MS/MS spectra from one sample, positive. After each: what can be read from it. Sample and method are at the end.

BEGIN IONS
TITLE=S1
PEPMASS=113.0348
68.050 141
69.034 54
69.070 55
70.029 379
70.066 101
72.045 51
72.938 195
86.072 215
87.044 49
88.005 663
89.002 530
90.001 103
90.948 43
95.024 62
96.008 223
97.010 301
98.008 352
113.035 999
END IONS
The ion is C4H5N2O2+. Some main peaks are unassigned, so the spectrum may be mixed. Retention 359 s.

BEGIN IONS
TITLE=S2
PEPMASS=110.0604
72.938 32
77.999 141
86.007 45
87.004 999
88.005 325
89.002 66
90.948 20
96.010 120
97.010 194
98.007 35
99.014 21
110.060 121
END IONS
Tentative composition C6H8NO+. The call may need more than this one scan. Some main peaks are unassigned, so the spectrum may be mixed. Retention 359 s.

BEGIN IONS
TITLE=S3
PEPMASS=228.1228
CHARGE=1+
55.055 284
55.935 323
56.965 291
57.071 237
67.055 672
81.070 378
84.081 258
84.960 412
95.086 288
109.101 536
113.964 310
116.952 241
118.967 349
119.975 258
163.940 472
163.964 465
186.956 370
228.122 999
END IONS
Tentative composition C11H18NO4+. Retention 360 s.
Assigned peaks: 228.122 C11H18NO4+ (precursor) | 109.101 C8H13+ | 95.086 C7H11+ | 84.081 C5H10N+ | 81.070 C6H9+ | 67.055 C5H7+ | 57.071 C4H9+ | 55.055 C4H7+

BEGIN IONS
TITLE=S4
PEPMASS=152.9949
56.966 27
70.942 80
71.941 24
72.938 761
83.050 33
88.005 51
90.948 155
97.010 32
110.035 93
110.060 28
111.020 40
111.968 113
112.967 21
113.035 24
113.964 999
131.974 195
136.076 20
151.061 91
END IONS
Reads as inorganic or metal-containing ion. Retention 361 s.

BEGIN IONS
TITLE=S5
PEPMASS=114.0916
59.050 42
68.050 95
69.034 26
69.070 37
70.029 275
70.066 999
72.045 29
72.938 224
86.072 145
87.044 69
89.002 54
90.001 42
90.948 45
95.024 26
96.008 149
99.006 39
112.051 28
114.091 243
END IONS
Likely formula C6H11NO ([M+H]+, ion C6H12NO+). Retention 361 s.
Possible structures (probability): 0.07 Aminocaproic acid, NCCCCCC(=O)O as [M+H-H2O]+ | 0.04 2,4,5-trimethyl-2,5-dihydro-1,3-oxazole, CC1=NC(C)OC1C as [M+H]+ | 0.03 2-[[(1E)-buta-1,3-dienyl]amino]ethanol, C=CC=CNCCO as [M+H]+ | 0.86 something else
Assigned peaks: 114.091 C6H12NO+ (precursor) | 70.066 C4H8N+ loss of C2H4O | 70.029 C3H4NO+ loss of C3H8 | 68.050 C4H6N+ loss of C2H6O | 59.050 C3H7O+ loss of C3H5N

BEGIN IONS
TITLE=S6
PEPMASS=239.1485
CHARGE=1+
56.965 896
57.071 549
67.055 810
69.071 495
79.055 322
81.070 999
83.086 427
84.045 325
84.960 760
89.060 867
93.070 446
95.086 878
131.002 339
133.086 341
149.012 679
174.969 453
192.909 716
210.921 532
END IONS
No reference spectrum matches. No formula scored well. By mass alone: 95.086 C7H11+, 93.070 C7H9+, 89.060 C4H9O2+, 84.045 C4H6NO+, 83.086 C6H11+, 81.070 C6H9+, 79.055 C6H7+, 69.071 C5H9+, 67.055 C5H7+, 57.071 C4H9+. Often a marker: 89.060 (polyethylene glycol unit), 84.045 (glutamate or glutamine fragment); isomers are possible. Retention 361 s.

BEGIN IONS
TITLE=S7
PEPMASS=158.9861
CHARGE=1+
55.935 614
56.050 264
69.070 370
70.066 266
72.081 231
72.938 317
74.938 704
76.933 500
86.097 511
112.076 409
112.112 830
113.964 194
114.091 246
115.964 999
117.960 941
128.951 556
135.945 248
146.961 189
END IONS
Reads as inorganic or metal-containing ion. A better scan would help confirm this. Retention 362 s.

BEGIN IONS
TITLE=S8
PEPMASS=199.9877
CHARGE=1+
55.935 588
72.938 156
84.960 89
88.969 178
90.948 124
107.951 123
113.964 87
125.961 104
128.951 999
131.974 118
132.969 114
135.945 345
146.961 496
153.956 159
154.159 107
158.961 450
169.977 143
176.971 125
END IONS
Reads as inorganic or metal-containing ion. Retention 362 s.

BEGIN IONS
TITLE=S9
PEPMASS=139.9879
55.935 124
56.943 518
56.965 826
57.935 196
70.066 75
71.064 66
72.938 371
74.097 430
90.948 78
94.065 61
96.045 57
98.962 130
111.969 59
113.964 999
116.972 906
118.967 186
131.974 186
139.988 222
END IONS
Reads as inorganic or metal-containing ion. Retention 364 s.

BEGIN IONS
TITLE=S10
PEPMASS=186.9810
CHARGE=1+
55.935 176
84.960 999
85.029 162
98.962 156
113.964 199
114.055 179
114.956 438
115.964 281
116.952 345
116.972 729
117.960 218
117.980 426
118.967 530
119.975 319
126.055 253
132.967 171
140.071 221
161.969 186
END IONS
Reads as inorganic or metal-containing ion. Retention 364 s.

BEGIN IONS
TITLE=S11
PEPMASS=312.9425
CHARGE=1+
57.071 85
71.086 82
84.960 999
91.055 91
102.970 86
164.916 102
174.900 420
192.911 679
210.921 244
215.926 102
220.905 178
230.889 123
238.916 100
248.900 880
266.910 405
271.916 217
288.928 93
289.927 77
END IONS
Reads as inorganic or metal-containing ion. Retention 364 s.

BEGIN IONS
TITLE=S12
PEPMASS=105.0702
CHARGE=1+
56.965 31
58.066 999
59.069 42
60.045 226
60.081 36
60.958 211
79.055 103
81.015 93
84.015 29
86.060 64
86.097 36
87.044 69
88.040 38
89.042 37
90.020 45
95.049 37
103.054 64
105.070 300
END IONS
Tentative composition C8H9+. May be an in-source fragment. Some main peaks are unassigned, so the spectrum may be mixed. Retention 366 s.

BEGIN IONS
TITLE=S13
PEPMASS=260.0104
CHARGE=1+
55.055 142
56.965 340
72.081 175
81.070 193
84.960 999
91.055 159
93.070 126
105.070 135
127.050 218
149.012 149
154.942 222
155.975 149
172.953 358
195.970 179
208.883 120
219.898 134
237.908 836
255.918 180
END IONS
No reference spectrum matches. No formula scored well. By mass alone: 55.055 C4H7+. Retention 366 s.

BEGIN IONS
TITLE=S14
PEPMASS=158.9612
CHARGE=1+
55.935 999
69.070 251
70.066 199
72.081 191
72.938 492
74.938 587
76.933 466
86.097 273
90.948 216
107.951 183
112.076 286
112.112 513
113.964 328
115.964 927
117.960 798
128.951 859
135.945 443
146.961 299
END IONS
Reads as inorganic or metal-containing ion. Retention 367 s.

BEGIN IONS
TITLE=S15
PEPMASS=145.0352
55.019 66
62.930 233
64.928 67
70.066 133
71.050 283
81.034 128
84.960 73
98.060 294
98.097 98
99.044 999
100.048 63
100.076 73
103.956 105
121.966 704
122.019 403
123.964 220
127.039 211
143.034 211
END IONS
Reads as inorganic or metal-containing ion. A better scan would help confirm this. Retention 367 s.

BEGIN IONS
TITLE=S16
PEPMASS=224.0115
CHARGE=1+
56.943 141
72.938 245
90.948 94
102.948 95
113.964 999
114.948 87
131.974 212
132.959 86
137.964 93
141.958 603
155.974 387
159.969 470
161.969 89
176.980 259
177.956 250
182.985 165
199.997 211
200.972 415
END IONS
Reads as inorganic or metal-containing ion. Retention 368 s.

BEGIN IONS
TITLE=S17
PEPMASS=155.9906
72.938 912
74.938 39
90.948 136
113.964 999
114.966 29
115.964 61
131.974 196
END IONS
Reads as inorganic or metal-containing ion. Retention 369 s.

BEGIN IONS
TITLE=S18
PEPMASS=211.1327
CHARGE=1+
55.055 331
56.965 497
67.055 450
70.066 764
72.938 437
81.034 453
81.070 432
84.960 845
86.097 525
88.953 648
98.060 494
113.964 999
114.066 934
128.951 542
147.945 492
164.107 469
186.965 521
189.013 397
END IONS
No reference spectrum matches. No formula scored well. By mass alone: 86.097 C5H12N+, 81.070 C6H9+, 81.034 C5H5O+, 67.055 C5H7+, 55.055 C4H7+. Often a marker: 86.097 (leucine or isoleucine immonium); isomers are possible. Retention 369 s.

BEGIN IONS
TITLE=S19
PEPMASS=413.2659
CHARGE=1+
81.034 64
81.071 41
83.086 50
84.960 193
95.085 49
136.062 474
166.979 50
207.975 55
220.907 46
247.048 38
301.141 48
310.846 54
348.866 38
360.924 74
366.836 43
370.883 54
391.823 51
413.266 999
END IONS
Tentative composition C24H38NaO4+. A better scan would help confirm this. Retention 369 s.

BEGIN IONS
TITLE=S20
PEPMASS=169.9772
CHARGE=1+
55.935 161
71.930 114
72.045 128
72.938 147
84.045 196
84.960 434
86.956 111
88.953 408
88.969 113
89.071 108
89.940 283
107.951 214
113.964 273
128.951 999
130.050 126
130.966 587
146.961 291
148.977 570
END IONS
Reads as inorganic or metal-containing ion. Retention 370 s.

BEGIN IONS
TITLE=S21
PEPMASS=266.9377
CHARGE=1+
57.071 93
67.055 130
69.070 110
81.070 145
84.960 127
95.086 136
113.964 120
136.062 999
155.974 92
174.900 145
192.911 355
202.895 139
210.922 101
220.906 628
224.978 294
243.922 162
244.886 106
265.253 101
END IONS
Reads as inorganic or metal-containing ion. A better scan would help confirm this. Retention 370 s.

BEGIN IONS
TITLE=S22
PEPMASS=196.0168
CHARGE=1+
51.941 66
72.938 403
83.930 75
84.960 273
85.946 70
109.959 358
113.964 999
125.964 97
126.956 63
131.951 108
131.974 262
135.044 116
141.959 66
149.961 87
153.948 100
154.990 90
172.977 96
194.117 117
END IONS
Reads as inorganic or metal-containing ion. Retention 370 s.

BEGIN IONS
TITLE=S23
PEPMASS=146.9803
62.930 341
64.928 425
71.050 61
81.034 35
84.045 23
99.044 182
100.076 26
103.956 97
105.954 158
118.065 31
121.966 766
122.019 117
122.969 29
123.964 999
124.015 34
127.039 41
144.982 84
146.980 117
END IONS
Reads as inorganic or metal-containing ion. Retention 371 s.

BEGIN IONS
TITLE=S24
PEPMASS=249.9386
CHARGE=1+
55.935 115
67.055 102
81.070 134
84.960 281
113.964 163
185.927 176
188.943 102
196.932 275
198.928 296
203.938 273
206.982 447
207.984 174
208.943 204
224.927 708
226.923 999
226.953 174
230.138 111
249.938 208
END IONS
Reads as inorganic or metal-containing ion. Retention 371 s.

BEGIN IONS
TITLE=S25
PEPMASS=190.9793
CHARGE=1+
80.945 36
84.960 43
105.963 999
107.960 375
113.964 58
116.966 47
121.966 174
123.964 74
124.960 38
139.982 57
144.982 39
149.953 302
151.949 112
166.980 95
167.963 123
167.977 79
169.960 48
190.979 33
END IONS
Reads as inorganic or metal-containing ion. Retention 371 s.

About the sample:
Species: Mus musculus
Acquired on: Q Exactive Plus
Preparation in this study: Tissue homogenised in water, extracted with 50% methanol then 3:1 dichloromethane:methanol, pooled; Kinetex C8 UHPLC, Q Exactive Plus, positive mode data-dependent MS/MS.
Time: 17 days after infection
Health: acute Chagas disease
Strain: C3H/HeJ
Material: oesophagus
Method: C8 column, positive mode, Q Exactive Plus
Treatment: infected, benznidazole
Study: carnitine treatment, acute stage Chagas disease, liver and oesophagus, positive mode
